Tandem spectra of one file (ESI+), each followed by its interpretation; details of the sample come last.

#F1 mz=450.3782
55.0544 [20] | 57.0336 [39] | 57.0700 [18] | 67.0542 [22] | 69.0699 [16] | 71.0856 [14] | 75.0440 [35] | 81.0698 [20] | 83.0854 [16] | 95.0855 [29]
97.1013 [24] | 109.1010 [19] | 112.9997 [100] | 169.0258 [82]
Likely formula C24H48O6 ([M+NH4]+, ion C24H52NO6+). This scan alone may not settle the call. (p = 0.86). Elutes at 8.7 min.
Peak assignments: 109.1010 C8H13+; 97.1013 C7H13+; 95.0855 C7H11+; 83.0854 C6H11+; 81.0698 C6H9+; 75.0440 C3H7O2+; 71.0856 C5H11+; 69.0699 C5H9+; 67.0542 C5H7+; 57.0700 C4H9+; 57.0336 C3H5O+; 55.0544 C4H7+

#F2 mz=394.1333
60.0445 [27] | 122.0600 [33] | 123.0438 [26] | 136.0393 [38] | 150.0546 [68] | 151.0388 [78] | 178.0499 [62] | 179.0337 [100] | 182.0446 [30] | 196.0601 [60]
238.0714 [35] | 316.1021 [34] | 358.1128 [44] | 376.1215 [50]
Tentatively CC(=O)NC1C(O)CC(O)(C(=O)O)OC1C(OC(C)=O)C(O)COC(C)=O or a related isomer (C15H23NO11, [M+H]+). (p = 0.51). Elutes at 8.8 min.
Peak assignments: 358.1128 C15H20NO9+ (2 H2O lost); 316.1021 C13H18NO8+ (C2H6O3 lost); 196.0601 C9H10NO4+; 182.0446 C8H8NO4+; 179.0337 C9H7O4+; 178.0499 C9H8NO3+; 151.0388 C8H7O3+; 150.0546 C8H8NO2+; 136.0393 C7H6NO2+; 123.0438 C7H7O2+; 122.0600 C7H8NO+; 60.0445 C2H6NO+
Ranked candidates for C15H23NO11 [M+H]+: CC(=O)NC1C(O)CC(O)(C(=O)O)OC1C(OC(C)=O)C(O)COC(C)=O, p=0.20; CC(=O)NC1C(O)CC(O)(C(=O)O)OC1C(O)C(COC(C)=O)OC(C)=O, p=0.14; CC(=O)NC(C(O)CC(=O)C(=O)O)C(O)C(OC(C)=O)C(O)COC(C)=O, p=0.06; CC(=O)NC(C(O)CC(=O)C(=O)O)C(O)C(O)C(COC(C)=O)OC(C)=O, p=0.04; not listed, p=0.56

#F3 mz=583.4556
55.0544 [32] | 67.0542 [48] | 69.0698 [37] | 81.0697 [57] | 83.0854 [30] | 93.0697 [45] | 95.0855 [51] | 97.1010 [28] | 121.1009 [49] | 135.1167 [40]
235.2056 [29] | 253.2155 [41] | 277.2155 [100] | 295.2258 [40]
Ranked ion formulas (unconfirmed): C34H63O7+, score 0.87. The first would be C34H62O7 as [M+H]+. Assuming C34H63O7+: peaks explained: 295.2258 C18H31O3+, 277.2155 C18H29O2+, 253.2155 C16H29O2+, 235.2056 C16H27O+, 135.1167 C10H15+, 121.1009 C9H13+, 97.1010 C7H13+, 95.0855 C7H11+, 93.0697 C7H9+, 83.0854 C6H11+, 81.0697 C6H9+, 69.0698 C5H9+, 67.0542 C5H7+, 55.0544 C4H7+. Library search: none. Elutes at 8.2 min.

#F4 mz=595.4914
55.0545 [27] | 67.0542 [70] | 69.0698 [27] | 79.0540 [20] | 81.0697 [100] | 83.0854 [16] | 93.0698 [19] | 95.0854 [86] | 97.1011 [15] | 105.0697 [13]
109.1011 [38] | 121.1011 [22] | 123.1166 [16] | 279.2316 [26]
Ion formula probably C36H67O6+. Elutes at 8.6 min.
Peak assignments: 279.2316 C18H31O2+; 123.1166 C9H15+; 121.1011 C9H13+; 109.1011 C8H13+; 105.0697 C8H9+; 97.1011 C7H13+; 95.0854 C7H11+; 93.0698 C7H9+; 83.0854 C6H11+; 81.0697 C6H9+; 79.0540 C6H7+; 69.0698 C5H9+; 67.0542 C5H7+; 55.0545 C4H7+

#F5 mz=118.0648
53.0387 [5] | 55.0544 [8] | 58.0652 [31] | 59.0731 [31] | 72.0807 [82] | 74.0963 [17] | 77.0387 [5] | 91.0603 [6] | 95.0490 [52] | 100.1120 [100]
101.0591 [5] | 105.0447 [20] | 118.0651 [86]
The ion is C8H8N+. Elutes at 8.4 min.

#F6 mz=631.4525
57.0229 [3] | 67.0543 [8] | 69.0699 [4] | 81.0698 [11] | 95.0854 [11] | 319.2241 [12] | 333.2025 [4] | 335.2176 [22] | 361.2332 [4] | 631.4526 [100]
Low-mass fragments fit 95.0854 C7H11+, 81.0698 C6H9+, 69.0699 C5H9+, 67.0543 C5H7+. Ranked ion formulas (unconfirmed): C36H64NaO7+, score 0.35. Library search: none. Elutes at 8.5 min.

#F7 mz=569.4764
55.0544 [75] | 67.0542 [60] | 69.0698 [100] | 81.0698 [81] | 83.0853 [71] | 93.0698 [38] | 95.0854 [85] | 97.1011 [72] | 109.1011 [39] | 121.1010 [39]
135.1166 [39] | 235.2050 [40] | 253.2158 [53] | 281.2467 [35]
Ion formula probably C34H65O6+. (p = 0.85). Elutes at 8.8 min.
Peak assignments: 281.2467 C18H33O2+; 253.2158 C16H29O2+; 235.2050 C16H27O+; 135.1166 C10H15+; 121.1010 C9H13+; 109.1011 C8H13+; 97.1011 C7H13+; 95.0854 C7H11+; 93.0698 C7H9+; 83.0853 C6H11+; 81.0698 C6H9+; 69.0698 C5H9+; 67.0542 C5H7+; 55.0544 C4H7+

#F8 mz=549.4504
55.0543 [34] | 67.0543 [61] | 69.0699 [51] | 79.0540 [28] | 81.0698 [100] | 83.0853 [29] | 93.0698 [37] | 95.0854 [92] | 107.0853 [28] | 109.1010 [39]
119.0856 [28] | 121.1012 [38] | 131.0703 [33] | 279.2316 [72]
Likely formula C34H60O5 ([M+H]+, ion C34H61O5+). (p = 0.84). Elutes at 8.6 min.
Peak assignments: 279.2316 C18H31O2+; 131.0703 C6H11O3+; 121.1012 C9H13+; 119.0856 C9H11+; 109.1010 C8H13+; 107.0853 C8H11+; 95.0854 C7H11+; 93.0698 C7H9+; 83.0853 C6H11+; 81.0698 C6H9+; 79.0540 C6H7+; 69.0699 C5H9+; 67.0543 C5H7+; 55.0543 C4H7+

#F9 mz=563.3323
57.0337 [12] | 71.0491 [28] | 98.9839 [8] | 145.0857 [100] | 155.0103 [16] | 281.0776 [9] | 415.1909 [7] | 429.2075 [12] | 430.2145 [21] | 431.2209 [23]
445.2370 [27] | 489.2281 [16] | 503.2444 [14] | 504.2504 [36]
Ion formula probably C28H52O9P+. Elutes at 8.1 min.
Peak assignments: 281.0776 C10H18O7P+; 155.0103 C3H8O5P+; 145.0857 C7H13O3+; 98.9839 H4O4P+; 71.0491 C4H7O+; 57.0337 C3H5O+

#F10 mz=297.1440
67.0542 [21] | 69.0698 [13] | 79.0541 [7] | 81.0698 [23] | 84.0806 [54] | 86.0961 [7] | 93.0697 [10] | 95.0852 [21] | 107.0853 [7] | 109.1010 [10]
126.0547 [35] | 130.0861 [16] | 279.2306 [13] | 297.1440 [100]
Ion formula probably C14H21N2O5+. (p = 0.57). Elutes at 8.5 min.
Peak assignments: 297.1440 C14H21N2O5+ (precursor); 130.0861 C6H12NO2+; 126.0547 C6H8NO2+; 109.1010 C8H13+; 107.0853 C8H11+; 95.0852 C7H11+; 93.0697 C7H9+; 86.0961 C5H12N+; 84.0806 C5H10N+; 81.0698 C6H9+; 79.0541 C6H7+; 69.0698 C5H9+; 67.0542 C5H7+
Ranked candidates for C14H20N2O5 [M+H]+: CC(=O)NC(CCCCn1ccc(=O)c(O)c1C)C(=O)O (in silico), p=0.09; CC(=O)NC(CCCCn1cc(O)c(=O)cc1C)C(=O)O (in silico), p=0.04; not listed, p=0.87

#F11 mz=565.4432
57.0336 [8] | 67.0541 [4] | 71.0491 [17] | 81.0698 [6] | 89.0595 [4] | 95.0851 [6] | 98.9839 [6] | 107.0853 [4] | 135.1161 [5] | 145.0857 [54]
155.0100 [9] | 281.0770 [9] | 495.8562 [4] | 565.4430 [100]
Low-mass fragments fit 145.0857 C7H13O3+, 135.1161 C10H15+, 107.0853 C8H11+, 95.0851 C7H11+, 89.0595 C4H9O2+, 81.0698 C6H9+, 71.0491 C4H7O+, 67.0541 C5H7+, 57.0336 C3H5O+. Ranked ion formulas (unconfirmed): C32H62NaO6+, score 0.17. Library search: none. Elutes at 8.3 min.

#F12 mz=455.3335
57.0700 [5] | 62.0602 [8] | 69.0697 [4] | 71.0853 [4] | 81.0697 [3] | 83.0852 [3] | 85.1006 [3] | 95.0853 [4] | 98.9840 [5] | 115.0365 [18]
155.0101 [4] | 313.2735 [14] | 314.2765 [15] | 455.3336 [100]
Likely formula C24H48O6 ([M+Na]+, ion C24H48NaO6+). (p = 0.83). Elutes at 8.2 min.
Peak assignments: 455.3336 C24H48NaO6+ (precursor); 313.2735 C19H37O3+; 115.0365 C3H8NaO3+; 95.0853 C7H11+; 85.1006 C6H13+; 83.0852 C6H11+; 81.0697 C6H9+; 71.0853 C5H11+; 69.0697 C5H9+; 57.0700 C4H9+
Ranked candidates for C24H48O6 [M+Na]+: 3-(2,3-Dihydroxypropoxy)-2-hydroxypropyl stearate, CCCCCCCCCCCCCCCCCC(=O)OCC(O)COCC(O)CO, p=0.06; CCCCCCCCCCCCCCCCCC(=O)OC(CO)COCC(O)CO, p=0.05; CC(C)CCCCCCCCCCCCCCC(=O)OCC(O)COCC(O)CO, p=0.04; [2-(2,3-dihydroxypropoxy)-3-hydroxypropyl] octadecanoate, CCCCCCCCCCCCCCCCCC(=O)OCC(CO)OCC(O)CO, p=0.04; not listed, p=0.81

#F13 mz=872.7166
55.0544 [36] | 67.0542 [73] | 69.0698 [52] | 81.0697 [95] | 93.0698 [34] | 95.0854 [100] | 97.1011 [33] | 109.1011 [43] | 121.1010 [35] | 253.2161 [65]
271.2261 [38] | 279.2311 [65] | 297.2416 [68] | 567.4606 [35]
Ion formula probably C50H98NO10+. Elutes at 8.5 min.
Peak assignments: 567.4606 C34H63O6+; 297.2416 C18H33O3+; 279.2311 C18H31O2+; 271.2261 C16H31O3+; 253.2161 C16H29O2+; 121.1010 C9H13+; 109.1011 C8H13+; 97.1011 C7H13+; 95.0854 C7H11+; 93.0698 C7H9+; 81.0697 C6H9+; 69.0698 C5H9+; 67.0542 C5H7+; 55.0544 C4H7+

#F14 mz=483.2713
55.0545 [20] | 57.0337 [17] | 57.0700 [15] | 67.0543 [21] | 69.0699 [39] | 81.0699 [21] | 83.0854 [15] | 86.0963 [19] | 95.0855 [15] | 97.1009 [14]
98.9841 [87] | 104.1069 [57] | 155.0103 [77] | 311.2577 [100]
Low-mass fragments fit 104.1069 C5H14NO+, 97.1009 C7H13+, 95.0855 C7H11+, 86.0963 C5H12N+, 83.0854 C6H11+, 81.0699 C6H9+, 69.0699 C5H9+, 67.0543 C5H7+, 57.0700 C4H9+, 57.0337 C3H5O+, 55.0545 C4H7+. Commonly read as 104.1069 (choline), though other structures fit. Formula: undetermined. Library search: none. Elutes at 8.4 min.

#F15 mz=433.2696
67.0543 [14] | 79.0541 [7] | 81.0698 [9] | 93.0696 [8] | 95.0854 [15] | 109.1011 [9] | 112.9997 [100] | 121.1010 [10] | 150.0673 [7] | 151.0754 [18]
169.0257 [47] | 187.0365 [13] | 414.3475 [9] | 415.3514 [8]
Likely formula C22H41O6P ([M+H]+, ion C22H42O6P+). (p = 0.84). Elutes at 8.9 min.
Peak assignments: 187.0365 C4H12O6P+; 169.0257 C4H10O5P+; 151.0754 C9H11O2+; 121.1010 C9H13+; 112.9997 CH6O4P+; 109.1011 C8H13+; 95.0854 C7H11+; 93.0696 C7H9+; 81.0698 C6H9+; 79.0541 C6H7+; 67.0543 C5H7+
Ranked candidates: CCCCCCCCC=CCCCCCCCC(=O)OCC1COP(=O)(OC)O1 as [M+H]+, p=0.26; CCCCCC=CCC=CCCCCCCC=COCC(O)COP(=O)(O)OC as [M+H]+ (in silico), p=0.09; CCCCCCCCC=CCCCCCCCC(=O)OCC(O)COP(=O)(O)OC as [M+H-H2O]+, p=0.03; not listed, p=0.62

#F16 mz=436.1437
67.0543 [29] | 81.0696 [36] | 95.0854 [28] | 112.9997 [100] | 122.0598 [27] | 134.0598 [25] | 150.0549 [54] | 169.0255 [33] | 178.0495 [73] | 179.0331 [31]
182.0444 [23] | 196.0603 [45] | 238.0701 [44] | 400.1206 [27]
Ion formula probably C17H26NO12+. (p = 0.69). Elutes at 8.4 min.
Peak assignments: 238.0701 C11H12NO5+; 196.0603 C9H10NO4+; 182.0444 C8H8NO4+; 179.0331 C9H7O4+; 178.0495 C9H8NO3+; 150.0549 C8H8NO2+; 134.0598 C8H8NO+; 122.0598 C7H8NO+; 95.0854 C7H11+; 81.0696 C6H9+; 67.0543 C5H7+
Ranked candidates for C17H25NO12 [M+H]+: CC(=O)NC1C(O)CC(O)(C(=O)O)OC1C(OC(C)=O)C(COC(C)=O)OC(C)=O, p=0.41; CC(=O)NC1C(OC(C)=O)CC(O)(C(=O)O)OC1C(OC(C)=O)C(O)COC(C)=O, p=0.11; CC(=O)NC1C(OC(C)=O)CC(O)(C(=O)O)OC1C(O)C(COC(C)=O)OC(C)=O, p=0.04; not listed, p=0.44

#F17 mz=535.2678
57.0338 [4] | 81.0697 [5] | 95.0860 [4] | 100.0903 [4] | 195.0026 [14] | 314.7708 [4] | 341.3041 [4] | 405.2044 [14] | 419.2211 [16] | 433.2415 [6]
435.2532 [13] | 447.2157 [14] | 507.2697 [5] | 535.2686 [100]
Low-mass fragments fit 95.0860 C7H11+, 81.0697 C6H9+, 57.0338 C3H5O+. Ranked ion formulas (unconfirmed): C24H43N2O9S+, score 0.13. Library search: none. Elutes at 8.7 min.

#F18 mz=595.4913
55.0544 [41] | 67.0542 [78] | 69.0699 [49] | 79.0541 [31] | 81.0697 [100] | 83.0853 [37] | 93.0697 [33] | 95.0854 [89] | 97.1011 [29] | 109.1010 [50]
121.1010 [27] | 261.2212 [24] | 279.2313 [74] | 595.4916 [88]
Ion formula probably C36H67O6+. Elutes at 8.0 min.
Peak assignments: 595.4916 C36H67O6+ (precursor); 279.2313 C18H31O2+; 261.2212 C18H29O+; 121.1010 C9H13+; 109.1010 C8H13+; 97.1011 C7H13+; 95.0854 C7H11+; 93.0697 C7H9+; 83.0853 C6H11+; 81.0697 C6H9+; 79.0541 C6H7+; 69.0699 C5H9+; 67.0542 C5H7+; 55.0544 C4H7+

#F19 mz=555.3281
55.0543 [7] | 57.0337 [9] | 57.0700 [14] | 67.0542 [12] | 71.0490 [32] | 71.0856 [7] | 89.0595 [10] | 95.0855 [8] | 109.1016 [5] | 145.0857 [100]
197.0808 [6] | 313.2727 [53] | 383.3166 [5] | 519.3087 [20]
Likely formula C26H51O10P ([M+H]+, ion C26H52O10P+). Class: Glycerophospholipids. (p = 0.98). Elutes at 9.0 min.
Peak assignments: 519.3087 C26H48O8P+ (2 H2O lost); 383.3166 C23H43O4+; 313.2727 C19H37O3+; 197.0808 C10H13O4+; 145.0857 C7H13O3+; 109.1016 C8H13+; 95.0855 C7H11+; 89.0595 C4H9O2+; 71.0856 C5H11+; 71.0490 C4H7O+; 67.0542 C5H7+; 57.0700 C4H9+; 57.0337 C3H5O+; 55.0543 C4H7+

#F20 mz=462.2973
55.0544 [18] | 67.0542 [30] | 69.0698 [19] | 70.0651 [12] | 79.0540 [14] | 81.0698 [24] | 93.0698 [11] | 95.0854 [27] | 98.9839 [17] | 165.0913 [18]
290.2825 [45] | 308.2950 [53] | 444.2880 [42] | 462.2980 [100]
Likely the lipid LPE O-18:3 (C23H44NO6P, [M+H]+). (p = 0.80). Elutes at 8.0 min.
Peak assignments: 462.2980 C23H45NO6P+ (precursor); 444.2880 C23H43NO5P+ (H2O lost); 308.2950 C20H38NO+; 290.2825 C20H36N+; 165.0913 C10H13O2+; 98.9839 H4O4P+; 95.0854 C7H11+; 93.0698 C7H9+; 81.0698 C6H9+; 79.0540 C6H7+; 70.0651 C4H8N+; 69.0698 C5H9+; 67.0542 C5H7+; 55.0544 C4H7+

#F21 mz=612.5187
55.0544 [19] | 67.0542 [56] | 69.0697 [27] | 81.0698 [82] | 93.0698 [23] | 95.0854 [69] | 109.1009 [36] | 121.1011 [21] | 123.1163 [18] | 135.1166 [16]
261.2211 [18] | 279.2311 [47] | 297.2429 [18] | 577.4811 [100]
Ion formula probably C36H70NO6+. Elutes at 9.0 min.
Peak assignments: 577.4811 C36H65O5+ (H2O + NH3 lost); 297.2429 C18H33O3+; 279.2311 C18H31O2+; 261.2211 C18H29O+; 135.1166 C10H15+; 123.1163 C9H15+; 121.1011 C9H13+; 109.1009 C8H13+; 95.0854 C7H11+; 93.0698 C7H9+; 81.0698 C6H9+; 69.0697 C5H9+; 67.0542 C5H7+; 55.0544 C4H7+

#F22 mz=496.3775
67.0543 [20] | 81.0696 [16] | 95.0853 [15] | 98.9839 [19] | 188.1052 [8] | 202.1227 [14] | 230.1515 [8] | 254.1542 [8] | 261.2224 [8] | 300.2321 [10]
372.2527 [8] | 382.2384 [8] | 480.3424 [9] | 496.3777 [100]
Ion formula probably C32H50NO3+. (p = 0.61). Elutes at 9.2 min.
Peak assignments: 496.3777 C32H50NO3+ (precursor); 382.2384 C24H32NO3+; 372.2527 C23H34NO3+; 300.2321 C20H30NO+; 254.1542 C17H20NO+; 202.1227 C13H16NO+; 95.0853 C7H11+; 81.0696 C6H9+; 67.0543 C5H7+

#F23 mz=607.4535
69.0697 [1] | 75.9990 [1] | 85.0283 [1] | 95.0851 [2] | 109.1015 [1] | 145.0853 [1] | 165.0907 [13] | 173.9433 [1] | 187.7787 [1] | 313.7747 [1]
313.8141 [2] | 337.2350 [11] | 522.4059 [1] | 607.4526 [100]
Ion formula probably C34H64NaO7+. This scan alone may not settle the call. (p = 0.67). Elutes at 8.3 min.
Peak assignments: 607.4526 C34H64NaO7+ (precursor); 337.2350 C18H34NaO4+; 165.0907 C10H13O2+; 145.0853 C7H13O3+; 109.1015 C8H13+; 95.0851 C7H11+; 85.0283 C4H5O2+; 69.0697 C5H9+

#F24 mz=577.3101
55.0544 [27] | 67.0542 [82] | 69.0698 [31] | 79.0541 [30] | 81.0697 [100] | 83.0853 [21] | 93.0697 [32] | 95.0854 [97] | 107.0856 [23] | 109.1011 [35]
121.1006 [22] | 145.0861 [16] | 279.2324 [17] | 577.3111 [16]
Ion formula probably C26H51NaO10P+. Elutes at 9.0 min.
Peak assignments: 577.3111 C26H51NaO10P+ (precursor); 279.2324 C18H31O2+; 145.0861 C7H13O3+; 121.1006 C9H13+; 109.1011 C8H13+; 107.0856 C8H11+; 95.0854 C7H11+; 93.0697 C7H9+; 83.0853 C6H11+; 81.0697 C6H9+; 79.0541 C6H7+; 69.0698 C5H9+; 67.0542 C5H7+; 55.0544 C4H7+

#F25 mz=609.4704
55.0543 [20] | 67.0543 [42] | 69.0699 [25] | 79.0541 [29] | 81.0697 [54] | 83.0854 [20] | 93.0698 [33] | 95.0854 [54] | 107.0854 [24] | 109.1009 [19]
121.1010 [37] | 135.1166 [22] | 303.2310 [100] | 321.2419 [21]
Ranked ion formulas (unconfirmed): C36H65O7+, score 0.77. The first would be C36H64O7 as [M+H]+. Assuming C36H65O7+: main product ions: 321.2419 C20H33O3+, 303.2310 C20H31O2+, 135.1166 C10H15+, 121.1010 C9H13+, 109.1009 C8H13+, 107.0854 C8H11+, 95.0854 C7H11+, 93.0698 C7H9+, 83.0854 C6H11+, 81.0697 C6H9+, 79.0541 C6H7+, 69.0699 C5H9+, 67.0543 C5H7+, 55.0543 C4H7+. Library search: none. Elutes at 8.5 min.

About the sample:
Species: Mus musculus
Mass spectrometer: Q Exactive
Study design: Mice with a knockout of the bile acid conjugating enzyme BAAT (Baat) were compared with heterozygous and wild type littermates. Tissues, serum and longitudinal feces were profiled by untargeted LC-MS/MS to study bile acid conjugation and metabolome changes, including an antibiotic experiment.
Genotype: wild type
Material: feces
Extract: 70% methanol
Project: BAAT knockout mouse metabolome
